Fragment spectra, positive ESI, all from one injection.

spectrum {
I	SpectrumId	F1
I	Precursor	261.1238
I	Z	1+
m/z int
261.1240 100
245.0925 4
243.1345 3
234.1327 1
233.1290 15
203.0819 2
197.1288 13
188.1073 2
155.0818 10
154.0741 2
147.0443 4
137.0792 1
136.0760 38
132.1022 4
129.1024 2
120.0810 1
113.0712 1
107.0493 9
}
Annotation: Likely cyclo(tyrosyl-prolyl), O=C1NC(Cc2ccc(O)cc2)C(=O)N2CCCC12 or a close isomer (C14H16N2O3, [M+H]+). Likely class: Carboxylic acids and derivatives. Estimated probability 0.87. Observed at 84 s.
Fragment ions: 261.1240: precursor; 245.0925: C13H13N2O3+ (loss of CH4); 233.1290: C13H17N2O2+ (loss of CO); 203.0819: C11H11N2O2+ (loss of C3H6O); 188.1073: C12H14NO+ (loss of C2H3NO2); 155.0818: C7H11N2O2+; 147.0443: C9H7O2+; 136.0760: C8H10NO+; 107.0493: C7H7O+
Candidates for C14H16N2O3 [M+H]+, with the chance of each: cyclo(tyrosyl-prolyl), O=C1NC(Cc2ccc(O)cc2)C(=O)N2CCCC12 0.41; other 0.59

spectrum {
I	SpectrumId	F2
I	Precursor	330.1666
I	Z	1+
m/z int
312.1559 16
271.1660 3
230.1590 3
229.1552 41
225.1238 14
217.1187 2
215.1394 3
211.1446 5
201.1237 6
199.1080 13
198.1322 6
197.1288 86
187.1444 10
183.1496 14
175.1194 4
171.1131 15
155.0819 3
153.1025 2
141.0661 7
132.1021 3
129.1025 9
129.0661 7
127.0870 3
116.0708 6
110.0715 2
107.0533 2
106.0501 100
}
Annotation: Likely formula C14H23N3O6 ([M+H]+, ion C14H24N3O6+). Estimated probability 0.87. Observed at 85 s.
Fragment ions: 312.1559: C14H22N3O5+ (loss of H2O); 229.1552: C11H21N2O3+; 225.1238: C11H17N2O3+; 211.1446: C11H19N2O2+; 201.1237: C9H17N2O3+; 199.1080: C9H15N2O3+; 197.1288: C10H17N2O2+; 187.1444: C9H19N2O2+; 183.1496: C10H19N2O+; 171.1131: C8H15N2O2+; 141.0661: C6H9N2O2+; 129.0661: C5H9N2O2+; 116.0708: C5H10NO2+; 106.0501: C3H8NO3+

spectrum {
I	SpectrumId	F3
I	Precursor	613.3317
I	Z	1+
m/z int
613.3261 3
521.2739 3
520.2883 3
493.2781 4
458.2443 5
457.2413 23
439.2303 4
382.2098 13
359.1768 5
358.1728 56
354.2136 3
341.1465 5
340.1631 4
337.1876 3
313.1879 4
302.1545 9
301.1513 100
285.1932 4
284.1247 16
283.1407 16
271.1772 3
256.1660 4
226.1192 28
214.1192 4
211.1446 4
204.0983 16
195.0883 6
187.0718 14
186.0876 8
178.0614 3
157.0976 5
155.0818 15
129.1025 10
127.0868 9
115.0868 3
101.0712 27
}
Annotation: Likely formula C26H44N8O9 ([M+H]+, ion C26H45N8O9+). Estimated probability 0.82. Observed at 88 s.
Fragment ions: 613.3261: precursor; 457.2413: C19H33N6O7+; 382.2098: C17H28N5O5+; 358.1728: C14H24N5O6+; 341.1465: C14H21N4O6+; 285.1932: C13H25N4O3+; 226.1192: C10H16N3O3+; 214.1192: C9H16N3O3+; 204.0983: C7H14N3O4+; 195.0883: C8H11N4O2+; 187.0718: C7H11N2O4+; 186.0876: C7H12N3O3+; 157.0976: C7H13N2O2+; 155.0818: C7H11N2O2+; 127.0868: C6H11N2O+; 101.0712: C4H9N2O+

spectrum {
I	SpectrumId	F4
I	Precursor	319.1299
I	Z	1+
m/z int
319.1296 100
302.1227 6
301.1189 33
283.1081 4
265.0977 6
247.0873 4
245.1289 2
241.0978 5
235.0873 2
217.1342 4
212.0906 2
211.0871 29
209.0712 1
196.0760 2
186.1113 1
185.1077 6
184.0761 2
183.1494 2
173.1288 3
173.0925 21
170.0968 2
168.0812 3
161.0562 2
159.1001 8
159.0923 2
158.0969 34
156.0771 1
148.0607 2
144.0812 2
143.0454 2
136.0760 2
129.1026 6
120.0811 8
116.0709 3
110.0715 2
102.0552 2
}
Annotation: Ion formula probably C16H19N2O5+. Estimated probability 0.65. Observed at 88 s.
Fragment ions: 319.1296: precursor; 301.1189: C16H17N2O4+ (loss of H2O); 283.1081: C16H15N2O3+ (loss of 2 H2O); 265.0977: C16H13N2O2+ (loss of 3 H2O); 247.0873: C16H11N2O+ (loss of H8O4); 245.1289: C14H17N2O2+ (loss of C2H2O3); 241.0978: C14H13N2O2+ (loss of C2H6O3); 235.0873: C15H11N2O+ (loss of CH8O4); 217.1342: C13H17N2O+; 211.0871: C13H11N2O+; 209.0712: C13H9N2O+; 196.0760: C13H10NO+; 185.1077: C12H13N2+; 184.0761: C12H10NO+; 173.0925: C7H13N2O3+; 170.0968: C12H12N+; 168.0812: C12H10N+; 161.0562: C5H9N2O4+; 159.0923: C10H11N2+; 158.0969: C11H12N+; 148.0607: C5H10NO4+; 144.0812: C10H10N+; 143.0454: C5H7N2O3+; 136.0760: C8H10NO+; 116.0709: C5H10NO2+; 102.0552: C4H8NO2+

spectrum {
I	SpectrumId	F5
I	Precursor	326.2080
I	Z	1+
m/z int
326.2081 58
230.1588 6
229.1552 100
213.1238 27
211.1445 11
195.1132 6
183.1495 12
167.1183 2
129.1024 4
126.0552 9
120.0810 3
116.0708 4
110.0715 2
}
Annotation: [M+H]+ of C16H27N3O4; a weak lead is Pro-Pro-Ile, CCC(C)C(NC(=O)C1CCCN1C(=O)C1CCCN1)C(=O)O or something close to it. Likely class: Polypeptides. Estimated probability 0.51. Observed at 89 s.
Fragment ions: 326.2081: precursor; 229.1552: C11H21N2O3+ (loss of C5H7NO); 213.1238: C10H17N2O3+; 211.1445: C11H19N2O2+; 195.1132: C10H15N2O2+; 183.1495: C10H19N2O+; 126.0552: C6H8NO2+; 116.0708: C5H10NO2+
Candidates for C16H27N3O4 [M+H]+, with the chance of each: Pro-Ile-Pro, CCC(C)C(NC(=O)C1CCCN1)C(=O)N1CCCC1C(=O)O 0.20; Pro-Pro-Ile, CCC(C)C(NC(=O)C1CCCN1C(=O)C1CCCN1)C(=O)O 0.11; Pro-Leu-Pro, CC(C)CC(NC(=O)C1CCCN1)C(=O)N1CCCC1C(=O)O 0.08; Pro-Pro-Leu, CC(C)CC(NC(=O)C1CCCN1C(=O)C1CCCN1)C(=O)O 0.05; other 0.56

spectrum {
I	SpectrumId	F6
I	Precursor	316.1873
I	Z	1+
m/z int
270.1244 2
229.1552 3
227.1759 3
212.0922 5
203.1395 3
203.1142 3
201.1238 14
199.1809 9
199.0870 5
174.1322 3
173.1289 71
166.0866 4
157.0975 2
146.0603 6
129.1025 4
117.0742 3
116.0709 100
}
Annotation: [M+H]+ of C14H25N3O5; a weak lead is Leu-Ser-Pro, CC(C)CC(N)C(=O)NC(CO)C(=O)N1CCCC1C(=O)O or something close to it. Likely class: Carboxylic acids and derivatives. Estimated probability 0.51. Observed at 90 s.
Fragment ions: 212.0922: C10H14NO4+; 201.1238: C9H17N2O3+; 199.1809: C11H23N2O+; 199.0870: C12H11N2O+; 173.1289: C8H17N2O2+; 146.0603: C9H8NO+; 116.0709: C5H10NO2+

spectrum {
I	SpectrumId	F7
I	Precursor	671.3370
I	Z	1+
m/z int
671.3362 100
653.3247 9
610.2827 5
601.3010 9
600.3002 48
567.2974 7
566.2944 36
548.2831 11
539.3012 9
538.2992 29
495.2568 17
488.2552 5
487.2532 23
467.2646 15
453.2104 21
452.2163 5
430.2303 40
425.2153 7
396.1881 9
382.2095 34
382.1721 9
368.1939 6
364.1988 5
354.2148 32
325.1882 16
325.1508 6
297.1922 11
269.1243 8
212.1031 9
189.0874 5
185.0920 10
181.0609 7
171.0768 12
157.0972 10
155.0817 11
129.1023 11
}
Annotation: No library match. No confident formula. Small ions: 171.0768 C7H11N2O3+, 157.0972 C7H13N2O2+, 155.0817 C7H11N2O2+. Observed at 91 s.

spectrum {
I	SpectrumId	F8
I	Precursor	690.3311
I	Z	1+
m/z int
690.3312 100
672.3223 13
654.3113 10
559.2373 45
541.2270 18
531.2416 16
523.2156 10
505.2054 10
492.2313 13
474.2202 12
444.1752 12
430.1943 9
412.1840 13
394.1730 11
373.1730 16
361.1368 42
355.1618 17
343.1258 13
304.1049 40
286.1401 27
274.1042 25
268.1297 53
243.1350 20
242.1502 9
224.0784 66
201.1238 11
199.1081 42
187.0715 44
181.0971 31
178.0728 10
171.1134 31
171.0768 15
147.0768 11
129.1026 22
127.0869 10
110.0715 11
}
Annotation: Ion formula probably C28H48N7O13+. This scan alone may not settle the call. Estimated probability 0.74. Observed at 93 s.
Fragment ions: 690.3312: precursor; 672.3223: C28H46N7O12+ (loss of H2O); 654.3113: C28H44N7O11+ (loss of 2 H2O); 531.2416: C21H35N6O10+; 523.2156: C21H35N2O13+; 492.2313: C19H34N5O10+; 444.1752: C19H28N2O10+•; 430.1943: C17H28N5O8+; 412.1840: C17H26N5O7+; 394.1730: C17H24N5O6+; 373.1730: C15H25N4O7+; 355.1618: C15H23N4O6+; 343.1258: C13H19N4O7+; 304.1049: C13H14N5O4+; 286.1401: C12H20N3O5+; 242.1502: C11H20N3O3+; 224.0784: C8H10N5O3+; 201.1238: C9H17N2O3+; 199.1081: C9H15N2O3+; 187.0715: C7H11N2O4+; 181.0971: C9H13N2O2+; 178.0728: C7H8N5O+; 171.1134: C8H15N2O2+; 171.0768: C7H11N2O3+; 147.0768: C5H11N2O3+; 127.0869: C6H11N2O+; 110.0715: C5H8N3+

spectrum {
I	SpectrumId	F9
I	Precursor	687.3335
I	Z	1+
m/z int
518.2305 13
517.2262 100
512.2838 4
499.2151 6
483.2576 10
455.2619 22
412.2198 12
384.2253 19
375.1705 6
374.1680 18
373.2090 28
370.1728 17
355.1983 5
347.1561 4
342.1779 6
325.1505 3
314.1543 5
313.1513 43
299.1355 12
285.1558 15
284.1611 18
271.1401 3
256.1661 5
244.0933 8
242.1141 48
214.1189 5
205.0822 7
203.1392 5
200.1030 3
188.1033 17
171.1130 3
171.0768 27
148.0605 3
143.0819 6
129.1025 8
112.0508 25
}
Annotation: Likely formula C28H46N8O12 ([M+H]+, ion C28H47N8O12+). Estimated probability 0.71. Observed at 94 s.
Fragment ions: 517.2262: C20H33N6O10+; 499.2151: C20H31N6O9+; 384.2253: C17H30N5O5+; 374.1680: C14H24N5O7+; 370.1728: C15H24N5O6+; 342.1779: C14H24N5O5+; 285.1558: C12H21N4O4+; 256.1661: C12H22N3O3+; 244.0933: C9H14N3O5+; 242.1141: C10H16N3O4+; 214.1189: C9H16N3O3+; 205.0822: C7H13N2O5+; 203.1392: C9H19N2O3+; 188.1033: C7H14N3O3+; 171.0768: C7H11N2O3+; 143.0819: C6H11N2O2+; 112.0508: C4H6N3O+

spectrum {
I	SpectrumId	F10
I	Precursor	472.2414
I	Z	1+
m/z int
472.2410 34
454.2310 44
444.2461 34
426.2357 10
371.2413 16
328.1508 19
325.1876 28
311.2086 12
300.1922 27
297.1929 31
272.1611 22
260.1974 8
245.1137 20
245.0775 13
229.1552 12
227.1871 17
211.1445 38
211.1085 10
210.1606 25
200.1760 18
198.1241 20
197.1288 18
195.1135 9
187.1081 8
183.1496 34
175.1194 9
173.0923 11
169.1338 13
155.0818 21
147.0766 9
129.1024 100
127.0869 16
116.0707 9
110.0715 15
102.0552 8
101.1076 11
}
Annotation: Ion formula probably C20H34N5O8+. This scan alone may not settle the call. Estimated probability 0.69. Observed at 95 s.
Fragment ions: 472.2410: precursor; 454.2310: C20H32N5O7+ (loss of H2O); 444.2461: C19H34N5O7+ (loss of CO); 426.2357: C19H32N5O6+ (loss of CH2O2); 371.2413: C18H33N3O5+•; 328.1508: C14H22N3O6+; 325.1876: C15H25N4O4+; 311.2086: C15H27N4O3+; 300.1922: C14H26N3O4+; 297.1929: C14H25N4O3+; 272.1611: C12H22N3O4+; 260.1974: C12H26N3O3+; 245.1137: C10H17N2O5+; 245.0775: C9H13N2O6+; 229.1552: C11H21N2O3+; 227.1871: C11H23N4O+; 211.1445: C11H19N2O2+; 211.1085: C10H15N2O3+; 210.1606: C11H20N3O+; 200.1760: C10H22N3O+; 198.1241: C9H16N3O2+; 197.1288: C10H17N2O2+; 195.1135: C10H15N2O2+; 187.1081: C8H15N2O3+; 183.1496: C10H19N2O+; 175.1194: C6H15N4O2+; 173.0923: C7H13N2O3+; 169.1338: C9H17N2O+; 155.0818: C7H11N2O2+; 147.0766: C5H11N2O3+; 127.0869: C6H11N2O+; 116.0707: C5H10NO2+; 110.0715: C5H8N3+; 102.0552: C4H8NO2+; 101.1076: C5H13N2+

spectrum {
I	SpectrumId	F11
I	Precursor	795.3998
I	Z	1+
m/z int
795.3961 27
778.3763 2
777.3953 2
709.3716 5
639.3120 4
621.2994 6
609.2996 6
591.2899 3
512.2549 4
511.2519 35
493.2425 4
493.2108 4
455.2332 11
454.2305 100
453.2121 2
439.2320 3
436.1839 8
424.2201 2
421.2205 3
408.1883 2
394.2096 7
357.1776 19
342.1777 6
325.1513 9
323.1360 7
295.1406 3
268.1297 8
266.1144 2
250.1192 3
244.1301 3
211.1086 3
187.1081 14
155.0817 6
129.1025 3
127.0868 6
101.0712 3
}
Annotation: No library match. No confident formula. Small ions: 155.0817 C7H11N2O2+, 127.0868 C6H11N2O+. Observed at 97 s.

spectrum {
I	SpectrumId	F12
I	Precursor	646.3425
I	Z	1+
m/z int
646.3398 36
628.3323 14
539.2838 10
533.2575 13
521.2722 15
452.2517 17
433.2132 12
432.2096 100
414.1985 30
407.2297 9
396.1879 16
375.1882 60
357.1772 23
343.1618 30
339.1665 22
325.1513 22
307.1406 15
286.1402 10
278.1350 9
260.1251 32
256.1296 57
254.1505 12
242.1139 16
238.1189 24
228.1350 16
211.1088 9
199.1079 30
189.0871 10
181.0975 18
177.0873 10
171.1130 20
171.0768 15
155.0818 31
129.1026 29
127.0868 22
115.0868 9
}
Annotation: Likely formula C27H47N7O11 ([M+H]+, ion C27H48N7O11+). Estimated probability 0.72. Observed at 97 s.
Fragment ions: 646.3398: precursor; 628.3323: C27H46N7O10+ (loss of H2O); 539.2838: C24H39N6O8+; 533.2575: C21H37N6O10+; 452.2517: C21H34N5O6+; 432.2096: C17H30N5O8+; 407.2297: C20H31N4O5+; 375.1882: C15H27N4O7+; 343.1618: C14H23N4O6+; 325.1513: C14H21N4O5+; 307.1406: C14H19N4O4+; 278.1350: C10H20N3O6+; 256.1296: C11H18N3O4+; 254.1505: C12H20N3O3+; 242.1139: C10H16N3O4+; 238.1189: C11H16N3O3+; 228.1350: C10H18N3O3+; 211.1088: C10H15N2O3+; 199.1079: C9H15N2O3+; 189.0871: C7H13N2O4+; 181.0975: C9H13N2O2+; 177.0873: C6H13N2O4+; 171.1130: C8H15N2O2+; 171.0768: C7H11N2O3+; 155.0818: C7H11N2O2+; 127.0868: C6H11N2O+; 115.0868: C5H11N2O+

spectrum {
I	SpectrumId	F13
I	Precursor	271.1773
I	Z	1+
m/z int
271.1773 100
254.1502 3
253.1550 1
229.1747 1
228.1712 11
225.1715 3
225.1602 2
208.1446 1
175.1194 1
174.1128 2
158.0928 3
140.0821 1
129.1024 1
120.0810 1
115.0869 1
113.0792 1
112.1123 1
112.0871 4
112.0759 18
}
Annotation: Ion formula probably C12H23N4O3+. Estimated probability 0.59. Observed at 98 s.
Fragment ions: 271.1773: precursor; 254.1502: C12H20N3O3+ (loss of NH3); 228.1712: C11H22N3O2+ (loss of HNCO); 225.1715: C11H21N4O+ (loss of CH2O2); 208.1446: C11H18N3O+ (loss of CH5NO2); 174.1128: C8H16NO3+ (loss of C4H7N3); 158.0928: C6H12N3O2+; 140.0821: C6H10N3O+; 112.0871: C5H10N3+; 112.0759: C6H10NO+

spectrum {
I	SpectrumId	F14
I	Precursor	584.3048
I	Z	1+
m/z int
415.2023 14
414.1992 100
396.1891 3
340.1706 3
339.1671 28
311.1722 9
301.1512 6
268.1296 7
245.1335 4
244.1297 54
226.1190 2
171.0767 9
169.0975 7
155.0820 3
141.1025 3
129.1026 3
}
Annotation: Ion formula probably C25H42N7O9+. Estimated probability 0.64. Observed at 98 s.
Fragment ions: 414.1992: C17H28N5O7+; 339.1671: C15H23N4O5+; 311.1722: C14H23N4O4+; 301.1512: C12H21N4O5+; 268.1296: C12H18N3O4+; 244.1297: C10H18N3O4+; 171.0767: C7H11N2O3+; 169.0975: C8H13N2O2+

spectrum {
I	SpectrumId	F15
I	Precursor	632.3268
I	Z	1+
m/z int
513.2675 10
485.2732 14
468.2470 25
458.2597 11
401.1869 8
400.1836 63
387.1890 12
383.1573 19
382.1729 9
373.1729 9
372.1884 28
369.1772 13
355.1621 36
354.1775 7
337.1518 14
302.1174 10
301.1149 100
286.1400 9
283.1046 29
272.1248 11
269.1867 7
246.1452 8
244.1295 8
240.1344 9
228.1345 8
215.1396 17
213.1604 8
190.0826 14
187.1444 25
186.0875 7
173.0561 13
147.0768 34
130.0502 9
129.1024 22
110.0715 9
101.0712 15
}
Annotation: Likely formula C26H45N7O11 ([M+H]+, ion C26H46N7O11+). Estimated probability 0.88. Observed at 99 s.
Fragment ions: 513.2675: C22H37N6O8+; 400.1836: C16H26N5O7+; 383.1573: C16H23N4O7+; 382.1729: C16H24N5O6+; 373.1729: C15H25N4O7+; 372.1884: C15H26N5O6+; 355.1621: C15H23N4O6+; 337.1518: C15H21N4O5+; 301.1149: C11H17N4O6+; 286.1400: C12H20N3O5+; 283.1046: C11H15N4O5+; 269.1867: C14H25N2O3+; 246.1452: C10H20N3O4+; 244.1295: C10H18N3O4+; 240.1344: C11H18N3O3+; 228.1345: C10H18N3O3+; 215.1396: C10H19N2O3+; 213.1604: C11H21N2O2+; 190.0826: C6H12N3O4+; 187.1444: C9H19N2O2+; 186.0875: C7H12N3O3+; 173.0561: C6H9N2O4+; 147.0768: C5H11N2O3+; 130.0502: C5H8NO3+; 110.0715: C5H8N3+; 101.0712: C4H9N2O+

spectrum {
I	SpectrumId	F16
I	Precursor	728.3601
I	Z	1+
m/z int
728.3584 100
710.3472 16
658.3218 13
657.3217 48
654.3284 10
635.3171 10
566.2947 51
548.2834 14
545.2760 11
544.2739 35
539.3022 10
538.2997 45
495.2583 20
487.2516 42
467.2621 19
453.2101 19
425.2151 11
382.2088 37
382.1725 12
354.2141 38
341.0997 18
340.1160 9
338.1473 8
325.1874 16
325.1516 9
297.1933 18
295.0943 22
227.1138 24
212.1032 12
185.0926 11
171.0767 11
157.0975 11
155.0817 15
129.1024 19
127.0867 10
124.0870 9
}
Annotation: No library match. No confident formula. Small ions: 171.0767 C7H11N2O3+, 157.0975 C7H13N2O2+, 155.0817 C7H11N2O2+, 127.0867 C6H11N2O+, 124.0870 C6H10N3+. Observed at 99 s.

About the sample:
Source: Methylibium sp. CF468
Mass spectrometer: Q Exactive
Study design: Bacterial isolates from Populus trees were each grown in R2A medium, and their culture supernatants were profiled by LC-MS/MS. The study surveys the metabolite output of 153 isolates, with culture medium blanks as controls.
This injection: medium: R2A; extract: methanol-water (1:1); method: C18 reverse phase, positive mode, Q Exactive; strain: Methylibium sp. CF468; material: culture supernatant
Study: Populus trees 153 microbial isolates
MassIVE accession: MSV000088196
